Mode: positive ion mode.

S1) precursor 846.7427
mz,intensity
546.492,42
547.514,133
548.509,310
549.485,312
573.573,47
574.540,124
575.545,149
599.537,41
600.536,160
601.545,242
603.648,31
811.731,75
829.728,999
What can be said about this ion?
Best ion formula, uncertain: C53H98NO6+. The selected precursor is its M+2 isotope peak. Eluted at 26.7 min.

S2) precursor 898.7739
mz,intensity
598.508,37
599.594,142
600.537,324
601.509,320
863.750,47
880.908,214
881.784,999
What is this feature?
Composition C57H102NO6+; not identified further. The selected precursor is its M+2 isotope peak. Eluted at 26.8 min.

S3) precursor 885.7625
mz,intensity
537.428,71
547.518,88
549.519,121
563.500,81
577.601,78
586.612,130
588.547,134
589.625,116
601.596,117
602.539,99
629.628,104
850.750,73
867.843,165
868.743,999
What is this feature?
Best ion formula, uncertain: C55H101N2O6+. Another ion of the same compound would help confirm this. Eluted at 26.8 min.

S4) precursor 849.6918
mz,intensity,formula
95.085,14,C7H11+
263.236,11,C18H31O+
545.456,13,C35H61O4+
547.473,131,C35H63O4+
549.488,18,C35H65O4+
567.441,16,C37H59O4+
569.454,142,
571.470,26,
573.488,36,C37H65O4+
593.454,15,C37H62NaO4+
595.470,44,
599.503,62,C39H67O4+
621.485,87,C39H66NaO4+
849.694,999,precursor
Which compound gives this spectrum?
Best ion formula, uncertain: C53H94NaO6+. Eluted at 26.8 min.

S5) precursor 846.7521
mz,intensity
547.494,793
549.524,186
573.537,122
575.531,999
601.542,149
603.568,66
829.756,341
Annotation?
Composition C53H100NO6+; not identified further. A better scan would help confirm this. Eluted at 27.1 min.

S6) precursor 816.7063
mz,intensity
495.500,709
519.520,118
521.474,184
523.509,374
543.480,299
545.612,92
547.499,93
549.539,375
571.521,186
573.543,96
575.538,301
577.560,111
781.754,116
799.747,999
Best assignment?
Best ion formula, uncertain: C51H94NO6+. Eluted at 26.5 min.

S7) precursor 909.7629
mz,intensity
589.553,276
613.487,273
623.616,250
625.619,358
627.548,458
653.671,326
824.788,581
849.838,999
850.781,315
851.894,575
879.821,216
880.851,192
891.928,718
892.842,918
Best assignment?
Best ion formula, uncertain: C57H101N2O6+. Another ion of the same compound would help confirm this. Eluted at 26.5 min.

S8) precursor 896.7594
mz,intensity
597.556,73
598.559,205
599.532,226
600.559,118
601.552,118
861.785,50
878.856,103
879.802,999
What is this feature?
Best ion formula, uncertain: C57H100NO6+. The selected precursor is its M+2 isotope peak. Eluted at 26.4 min.

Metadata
MS platform: LTQ Velos ETD
Run type: pooled QC
Method: LC-MS/MS lipidomics positive mode
Study: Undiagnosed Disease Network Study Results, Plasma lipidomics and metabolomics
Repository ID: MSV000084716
